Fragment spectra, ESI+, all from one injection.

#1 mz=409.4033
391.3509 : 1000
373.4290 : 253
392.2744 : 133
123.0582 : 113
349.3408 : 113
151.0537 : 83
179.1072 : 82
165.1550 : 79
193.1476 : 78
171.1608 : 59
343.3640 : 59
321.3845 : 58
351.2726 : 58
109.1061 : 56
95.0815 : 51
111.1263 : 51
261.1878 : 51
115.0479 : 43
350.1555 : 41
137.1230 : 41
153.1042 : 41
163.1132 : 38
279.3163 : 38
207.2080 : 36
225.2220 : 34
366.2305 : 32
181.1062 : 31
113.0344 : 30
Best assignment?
Ion formula C27H53O2+; adduct and structure open. This scan alone may not settle the call. Some main peaks are unassigned, so the spectrum may be mixed. tR 2093 s.

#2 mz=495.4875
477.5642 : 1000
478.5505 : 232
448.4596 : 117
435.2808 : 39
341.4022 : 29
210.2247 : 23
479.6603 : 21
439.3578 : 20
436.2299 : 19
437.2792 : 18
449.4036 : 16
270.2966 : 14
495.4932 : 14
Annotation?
Ion formula C31H63N2O2+; adduct and structure open. This scan alone may not settle the call. Some main peaks are unassigned, so the spectrum may be mixed. tR 2065 s.

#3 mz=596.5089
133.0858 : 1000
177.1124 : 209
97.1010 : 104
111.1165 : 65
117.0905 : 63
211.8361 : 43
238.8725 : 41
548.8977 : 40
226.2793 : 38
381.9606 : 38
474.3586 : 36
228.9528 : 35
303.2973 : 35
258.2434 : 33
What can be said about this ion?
Tentatively CCCCCCCCCCCCCCCCCCOCCOCCOCCOCCOCCOCCOCCO or a related isomer (C32H66O8, [M+NH4]+). Likely class: Organooxygen compounds. (p = 0.52). tR 2029 s.
Candidates for C32H66O8 [M+NH4]+, with the chance of each: CCCCCCCCCCCCCCCCCCOCCOCCOCCOCCOCCOCCOCCO 0.38; something else 0.62
Peaks: m/z 117.0905 C6H13O2+; m/z 111.1165 C8H15+; m/z 97.1010 C7H13+

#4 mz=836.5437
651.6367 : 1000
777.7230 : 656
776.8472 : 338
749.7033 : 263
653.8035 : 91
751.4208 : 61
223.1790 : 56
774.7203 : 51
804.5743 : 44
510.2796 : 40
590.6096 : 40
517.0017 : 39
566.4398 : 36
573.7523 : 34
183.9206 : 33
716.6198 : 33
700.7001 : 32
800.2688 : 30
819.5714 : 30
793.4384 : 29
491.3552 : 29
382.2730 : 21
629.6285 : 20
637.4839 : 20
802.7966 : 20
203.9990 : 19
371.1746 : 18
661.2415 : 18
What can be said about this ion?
Tentative composition C46H79NO10P+. Some main peaks are unassigned, so the spectrum may be mixed. tR 2112 s.

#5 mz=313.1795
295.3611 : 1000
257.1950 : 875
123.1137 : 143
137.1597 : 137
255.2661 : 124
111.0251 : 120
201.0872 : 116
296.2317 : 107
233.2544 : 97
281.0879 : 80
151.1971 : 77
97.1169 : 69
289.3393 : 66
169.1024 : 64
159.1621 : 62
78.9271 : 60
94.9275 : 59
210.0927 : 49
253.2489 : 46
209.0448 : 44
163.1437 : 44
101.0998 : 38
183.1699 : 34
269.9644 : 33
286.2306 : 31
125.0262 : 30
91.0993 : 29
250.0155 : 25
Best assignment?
Ion formula C20H25O3+; adduct and structure open. This scan alone may not settle the call. Some main peaks are unassigned, so the spectrum may be mixed. tR 1968 s.

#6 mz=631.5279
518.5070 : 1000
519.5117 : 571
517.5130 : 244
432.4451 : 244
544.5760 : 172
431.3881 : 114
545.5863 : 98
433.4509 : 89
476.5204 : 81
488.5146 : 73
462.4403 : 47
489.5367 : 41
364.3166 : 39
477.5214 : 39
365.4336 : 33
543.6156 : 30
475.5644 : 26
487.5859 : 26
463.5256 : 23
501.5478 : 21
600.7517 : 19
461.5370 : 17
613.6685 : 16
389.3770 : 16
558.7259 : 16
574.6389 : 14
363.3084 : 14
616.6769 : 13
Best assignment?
Likely inorganic or metal-containing ion. (p = 0.65). tR 2052 s.

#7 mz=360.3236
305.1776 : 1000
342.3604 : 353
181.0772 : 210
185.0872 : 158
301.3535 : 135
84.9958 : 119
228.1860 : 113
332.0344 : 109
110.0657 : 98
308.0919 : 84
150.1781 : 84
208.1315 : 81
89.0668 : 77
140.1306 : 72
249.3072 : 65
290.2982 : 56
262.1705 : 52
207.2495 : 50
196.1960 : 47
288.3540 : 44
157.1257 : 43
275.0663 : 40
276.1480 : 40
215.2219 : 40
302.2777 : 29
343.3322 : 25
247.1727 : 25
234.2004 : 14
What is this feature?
Ion formula C22H43NNaO+; adduct and structure open. This ion alone may not settle the call. Some main peaks are unassigned, so the spectrum may be mixed. tR 2188 s.

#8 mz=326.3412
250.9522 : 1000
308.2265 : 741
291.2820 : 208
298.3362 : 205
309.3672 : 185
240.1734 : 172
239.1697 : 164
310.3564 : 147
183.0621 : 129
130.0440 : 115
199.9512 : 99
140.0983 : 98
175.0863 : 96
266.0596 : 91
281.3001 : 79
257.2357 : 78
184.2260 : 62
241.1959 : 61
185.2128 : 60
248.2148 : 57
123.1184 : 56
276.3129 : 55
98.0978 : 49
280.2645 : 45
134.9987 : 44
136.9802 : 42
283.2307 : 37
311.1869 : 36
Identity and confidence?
Tentative composition C21H44NO+. This scan alone may not settle the call. Some main peaks are unassigned, so the spectrum may be mixed. tR 2072 s.

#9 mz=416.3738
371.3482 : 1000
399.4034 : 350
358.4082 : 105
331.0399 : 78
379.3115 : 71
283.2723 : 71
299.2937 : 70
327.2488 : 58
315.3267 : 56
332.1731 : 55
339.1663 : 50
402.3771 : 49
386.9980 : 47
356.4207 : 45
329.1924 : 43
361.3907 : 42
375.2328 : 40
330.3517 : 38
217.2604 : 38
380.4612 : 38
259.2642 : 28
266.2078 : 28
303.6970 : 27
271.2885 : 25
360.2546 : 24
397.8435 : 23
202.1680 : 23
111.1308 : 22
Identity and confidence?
Tentative composition C24H50NO4+. Some main peaks are unassigned, so the spectrum may be mixed. tR 1967 s.

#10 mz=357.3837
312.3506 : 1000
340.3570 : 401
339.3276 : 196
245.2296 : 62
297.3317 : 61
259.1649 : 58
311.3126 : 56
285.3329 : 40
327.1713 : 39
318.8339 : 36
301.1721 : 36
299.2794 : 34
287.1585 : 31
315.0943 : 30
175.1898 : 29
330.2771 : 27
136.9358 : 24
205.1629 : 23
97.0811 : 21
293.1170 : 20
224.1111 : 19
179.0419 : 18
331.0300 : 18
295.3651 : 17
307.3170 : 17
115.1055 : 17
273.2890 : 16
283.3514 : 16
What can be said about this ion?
Tentative composition C22H49N2O+. (p = 0.59). tR 2061 s.
Peaks: m/z 340.3570 C22H46NO+ (NH3 lost)

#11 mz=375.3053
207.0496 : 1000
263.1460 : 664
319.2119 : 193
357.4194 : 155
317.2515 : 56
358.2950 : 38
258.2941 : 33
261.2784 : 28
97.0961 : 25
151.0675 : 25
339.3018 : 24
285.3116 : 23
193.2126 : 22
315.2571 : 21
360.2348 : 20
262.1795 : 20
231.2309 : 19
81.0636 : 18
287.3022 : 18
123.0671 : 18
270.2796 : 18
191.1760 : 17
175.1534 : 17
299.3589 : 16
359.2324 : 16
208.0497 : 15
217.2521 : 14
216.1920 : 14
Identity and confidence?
Tentative composition C28H39+. This scan alone may not settle the call. Some main peaks are unassigned, so the spectrum may be mixed. tR 2082 s.

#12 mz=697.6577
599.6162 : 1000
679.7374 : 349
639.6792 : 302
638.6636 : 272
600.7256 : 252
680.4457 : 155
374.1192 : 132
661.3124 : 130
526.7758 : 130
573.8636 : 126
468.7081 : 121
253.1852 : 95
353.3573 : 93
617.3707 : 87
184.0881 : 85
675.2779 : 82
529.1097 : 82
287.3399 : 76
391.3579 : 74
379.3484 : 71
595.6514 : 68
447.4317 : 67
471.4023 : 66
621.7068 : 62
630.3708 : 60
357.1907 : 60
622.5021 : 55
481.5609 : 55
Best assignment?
Tentative composition C44H86N2NaO2+. This ion alone may not settle the call. Some main peaks are unassigned, so the spectrum may be mixed. tR 2205 s.

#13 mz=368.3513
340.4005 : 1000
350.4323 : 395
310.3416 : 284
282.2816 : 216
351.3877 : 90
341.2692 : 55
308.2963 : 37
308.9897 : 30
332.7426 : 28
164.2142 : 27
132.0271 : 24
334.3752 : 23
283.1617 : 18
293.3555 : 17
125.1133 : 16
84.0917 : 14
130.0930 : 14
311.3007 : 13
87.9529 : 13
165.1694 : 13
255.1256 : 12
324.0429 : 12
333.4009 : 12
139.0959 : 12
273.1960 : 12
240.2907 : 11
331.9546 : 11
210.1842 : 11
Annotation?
Ion formula C23H46NO2+; adduct and structure open. This scan alone may not settle the call. Some main peaks are unassigned, so the spectrum may be mixed. tR 1977 s.

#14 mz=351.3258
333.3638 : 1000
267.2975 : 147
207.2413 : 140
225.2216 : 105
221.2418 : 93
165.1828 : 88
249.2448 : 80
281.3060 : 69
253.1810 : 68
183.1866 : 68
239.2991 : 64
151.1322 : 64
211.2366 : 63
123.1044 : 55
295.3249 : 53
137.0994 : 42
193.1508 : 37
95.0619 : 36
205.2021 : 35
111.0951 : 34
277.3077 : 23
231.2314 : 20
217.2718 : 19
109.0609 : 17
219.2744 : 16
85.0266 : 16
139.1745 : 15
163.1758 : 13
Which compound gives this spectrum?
Ion formula C23H43O2+; adduct and structure open. This scan alone may not settle the call. Some main peaks are unassigned, so the spectrum may be mixed. tR 1980 s.

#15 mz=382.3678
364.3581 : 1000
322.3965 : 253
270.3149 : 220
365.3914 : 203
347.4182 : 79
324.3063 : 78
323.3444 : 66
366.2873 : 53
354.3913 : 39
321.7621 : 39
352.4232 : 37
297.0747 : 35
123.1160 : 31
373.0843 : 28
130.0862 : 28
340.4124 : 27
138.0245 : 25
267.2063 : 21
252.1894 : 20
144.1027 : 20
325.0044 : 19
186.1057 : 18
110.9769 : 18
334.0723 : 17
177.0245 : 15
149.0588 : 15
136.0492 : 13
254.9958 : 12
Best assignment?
C24H48NO2+; most likely C24H47NO2 as [M+H]+. No structure assigned. (p = 0.71). tR 2102 s.
Peaks: m/z 364.3581 C24H46NO+ (H2O lost); m/z 270.3149 C18H40N+ (C6H8O2 lost)

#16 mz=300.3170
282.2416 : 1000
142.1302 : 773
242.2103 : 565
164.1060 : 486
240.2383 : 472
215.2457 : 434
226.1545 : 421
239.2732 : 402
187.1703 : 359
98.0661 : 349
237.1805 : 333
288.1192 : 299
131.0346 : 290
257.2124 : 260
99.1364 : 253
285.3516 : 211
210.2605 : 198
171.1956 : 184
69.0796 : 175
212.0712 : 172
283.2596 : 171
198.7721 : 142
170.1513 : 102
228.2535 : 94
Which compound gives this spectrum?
Tentative composition C19H40NO+. The selected precursor is its M+2 isotope peak. tR 2046 s.

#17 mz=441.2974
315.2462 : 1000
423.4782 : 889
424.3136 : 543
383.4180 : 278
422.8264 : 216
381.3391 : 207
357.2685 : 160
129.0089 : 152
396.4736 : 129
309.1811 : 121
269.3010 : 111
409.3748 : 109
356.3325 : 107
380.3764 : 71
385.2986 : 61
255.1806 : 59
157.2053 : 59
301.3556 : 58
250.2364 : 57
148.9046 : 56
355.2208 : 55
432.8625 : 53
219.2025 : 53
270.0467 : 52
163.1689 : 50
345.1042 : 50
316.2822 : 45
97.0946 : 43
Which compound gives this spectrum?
Tentative composition C26H42NaO4+. This ion alone may not settle the call. Some main peaks are unassigned, so the spectrum may be mixed. tR 2191 s.

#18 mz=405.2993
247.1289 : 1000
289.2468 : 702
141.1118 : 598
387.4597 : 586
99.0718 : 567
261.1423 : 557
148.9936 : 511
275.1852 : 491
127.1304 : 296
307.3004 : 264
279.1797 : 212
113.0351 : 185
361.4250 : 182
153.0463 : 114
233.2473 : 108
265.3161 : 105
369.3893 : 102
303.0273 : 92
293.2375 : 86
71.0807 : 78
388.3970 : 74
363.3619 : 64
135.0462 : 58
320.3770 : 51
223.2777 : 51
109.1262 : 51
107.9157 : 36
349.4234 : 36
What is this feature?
Tentative composition C25H41O4+. This scan alone may not settle the call. Some main peaks are unassigned, so the spectrum may be mixed. tR 2058 s.

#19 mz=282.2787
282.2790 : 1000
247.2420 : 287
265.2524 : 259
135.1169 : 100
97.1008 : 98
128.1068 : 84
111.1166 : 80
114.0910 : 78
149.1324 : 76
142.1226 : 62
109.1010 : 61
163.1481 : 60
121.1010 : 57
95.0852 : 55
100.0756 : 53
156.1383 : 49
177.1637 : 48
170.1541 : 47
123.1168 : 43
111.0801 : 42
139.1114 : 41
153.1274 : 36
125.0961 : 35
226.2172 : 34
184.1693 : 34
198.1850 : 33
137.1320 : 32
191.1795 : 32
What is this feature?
A weak lead: FA 18:1 amide, C18H35NO, [M+H]+. (p = 0.53). tR 2210 s.
Peaks: m/z 282.2790 C18H36NO+ precursor; m/z 265.2524 C18H33O+ (NH3 lost); m/z 247.2420 C18H31+ (H2O + NH3 lost); m/z 226.2172 C14H28NO+ (C4H8 lost); m/z 198.1850 C12H24NO+ (C6H12 lost); m/z 184.1693 C11H22NO+ (C7H14 lost); m/z 170.1541 C10H20NO+ (C8H16 lost); m/z 156.1383 C9H18NO+ (C9H18 lost); m/z 153.1274 C10H17O+ (C8H19N lost); m/z 149.1324 C11H17+ (C7H19NO lost); m/z 142.1226 C8H16NO+ (C10H20 lost); m/z 139.1114 C9H15O+ (C9H21N lost); m/z 137.1320 C10H17+ (C8H19NO lost); m/z 135.1169 C10H15+ (C8H21NO lost); m/z 128.1068 C7H14NO+ (C11H22 lost); m/z 125.0961 C8H13O+ (C10H23N lost); m/z 123.1168 C9H15+ (C9H21NO lost); m/z 121.1010 C9H13+ (C9H23NO lost); m/z 114.0910 C6H12NO+ (C12H24 lost); m/z 111.1166 C8H15+ (C10H21NO lost); m/z 111.0801 C7H11O+ (C11H25N lost); m/z 109.1010 C8H13+ (C10H23NO lost); m/z 100.0756 C5H10NO+ (C13H26 lost); m/z 97.1008 C7H13+ (C11H23NO lost); m/z 95.0852 C7H11+ (C11H25NO lost)

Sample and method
Organism: Homo sapiens
MS platform: LTQ Orbitrap Velos
Treatment: mock infection (no virus)
Time: 24 h
Material: primary lung fibroblasts
Method: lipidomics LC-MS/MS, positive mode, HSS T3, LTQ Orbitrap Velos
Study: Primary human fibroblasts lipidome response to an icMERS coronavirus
